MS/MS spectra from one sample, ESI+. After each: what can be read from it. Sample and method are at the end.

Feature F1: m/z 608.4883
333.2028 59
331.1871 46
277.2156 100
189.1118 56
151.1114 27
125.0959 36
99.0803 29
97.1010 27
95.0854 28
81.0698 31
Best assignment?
Small ions: 151.1114 C10H15O+, 125.0959 C8H13O+, 99.0803 C6H11O+, 97.1010 C7H13+, 95.0854 C7H11+, 81.0698 C6H9+. Formula: undetermined. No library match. Elutes at 8.6 min.

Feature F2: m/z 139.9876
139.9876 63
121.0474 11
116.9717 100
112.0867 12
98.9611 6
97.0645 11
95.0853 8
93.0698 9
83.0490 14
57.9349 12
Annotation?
Formula: undetermined. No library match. Elutes at 8.7 min.

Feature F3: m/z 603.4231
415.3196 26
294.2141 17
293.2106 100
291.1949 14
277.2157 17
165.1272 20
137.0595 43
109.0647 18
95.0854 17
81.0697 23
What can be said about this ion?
Ion formula probably C36H59O7+. Elutes at 8.7 min.
Fragment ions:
- m/z 415.3196 C27H43O3+
- m/z 293.2106 C18H29O3+
- m/z 291.1949 C18H27O3+
- m/z 277.2157 C18H29O2+
- m/z 165.1272 C11H17O+
- m/z 137.0595 C8H9O2+
- m/z 109.0647 C7H9O+
- m/z 95.0854 C7H11+
- m/z 81.0697 C6H9+

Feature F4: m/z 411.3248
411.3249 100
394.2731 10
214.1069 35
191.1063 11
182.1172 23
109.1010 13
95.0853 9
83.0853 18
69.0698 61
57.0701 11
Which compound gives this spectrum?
Ion C28H43O2+, likely [M+H]+ of C28H42O2; structure open. A better scan would help confirm this. Elutes at 8.7 min.
Fragment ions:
- m/z 411.3249 C28H43O2+ precursor
- m/z 191.1063 C12H15O2+
- m/z 109.1010 C8H13+
- m/z 95.0853 C7H11+
- m/z 83.0853 C6H11+
- m/z 69.0698 C5H9+
- m/z 57.0701 C4H9+
Candidates, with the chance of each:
- CC(C)C(C)C=CC(C)C1CCC2C3=C(CCC21C)C1(C)CCC(O)CC1=CC3=O as [M+H]+ 0.29
- Ergosterol peroxide, CC(C)C(C)C=CC(C)C1CCC2C1(C)CCC1C23C=CC2(CC(O)CCC12C)OO3 as [M+H-H2O]+ 0.04
- not listed 0.67

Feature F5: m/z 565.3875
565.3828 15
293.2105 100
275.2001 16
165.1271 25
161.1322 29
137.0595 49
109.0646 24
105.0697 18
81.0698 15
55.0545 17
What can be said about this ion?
Ion formula probably C36H53O5+. Elutes at 8.7 min.
Fragment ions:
- m/z 565.3828 C36H53O5+ precursor
- m/z 293.2105 C18H29O3+
- m/z 275.2001 C18H27O2+
- m/z 165.1271 C11H17O+
- m/z 161.1322 C12H17+
- m/z 137.0595 C8H9O2+
- m/z 109.0646 C7H9O+
- m/z 105.0697 C8H9+
- m/z 81.0698 C6H9+
- m/z 55.0545 C4H7+

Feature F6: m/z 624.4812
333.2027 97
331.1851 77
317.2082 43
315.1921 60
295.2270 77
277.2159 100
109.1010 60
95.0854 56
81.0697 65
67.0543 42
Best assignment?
Small ions: 109.1010 C8H13+, 95.0854 C7H11+, 81.0697 C6H9+, 67.0543 C5H7+. Formula: undetermined. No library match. Elutes at 8.6 min.

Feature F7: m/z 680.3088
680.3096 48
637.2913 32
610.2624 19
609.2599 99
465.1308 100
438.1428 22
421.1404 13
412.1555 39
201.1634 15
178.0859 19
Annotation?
Formula: undetermined. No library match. Elutes at 8.7 min.

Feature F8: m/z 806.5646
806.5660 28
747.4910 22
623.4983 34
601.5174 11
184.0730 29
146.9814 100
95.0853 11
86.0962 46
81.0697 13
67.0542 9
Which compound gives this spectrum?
Ion C44H82NNaO8P+, likely [M+Na]+ of C44H82NO8P; structure open. Likely class: Glycerophospholipids. Elutes at 8.7 min.
Fragment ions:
- m/z 806.5660 C44H82NNaO8P+ precursor
- m/z 747.4910 C41H73NaO8P+ (C3H9N lost)
- m/z 146.9814 C2H5NaO4P+
- m/z 95.0853 C7H11+
- m/z 86.0962 C5H12N+
- m/z 81.0697 C6H9+
- m/z 67.0542 C5H7+

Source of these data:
Species: Alternaria
Acquired on: Q Exactive
Study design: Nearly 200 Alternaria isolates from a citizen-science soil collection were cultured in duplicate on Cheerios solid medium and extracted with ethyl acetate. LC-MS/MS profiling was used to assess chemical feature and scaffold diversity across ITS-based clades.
Sample: material: fungal culture extract; extract: ethyl acetate; time: 3 weeks; method: C18 reverse phase, positive ESI, Q Exactive
Dataset: Chemical and Genetic Fungal Diversity
Tags: LCMS, ALTERNARIA
MassIVE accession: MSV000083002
